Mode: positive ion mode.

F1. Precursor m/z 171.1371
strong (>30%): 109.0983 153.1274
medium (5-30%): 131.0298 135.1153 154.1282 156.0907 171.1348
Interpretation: Likely formula C10H18O2 ([M+H]+, ion C10H19O2+). A better scan would help confirm this. It comes off at 3.3 min.
Peak formulas, by exact mass: m/z 135.1153 C10H15+ (2 H2O lost); m/z 153.1274 C10H17O+ (H2O lost)
Chance of each structure for C10H18O2 [M+H]+: delta-Decalactone, CCCCCC1CCCC(=O)O1, p=19%; Citronellic acid, CC(C)=CCCC(C)CC(=O)O, p=8%; not listed, p=73%

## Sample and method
Species: Citrus sinensis
MS platform: maXis 4G
Study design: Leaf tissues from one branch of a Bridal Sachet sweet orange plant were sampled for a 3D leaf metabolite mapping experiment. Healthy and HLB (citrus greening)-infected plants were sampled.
Extract: ethanol (100%)
Material: leaf
Data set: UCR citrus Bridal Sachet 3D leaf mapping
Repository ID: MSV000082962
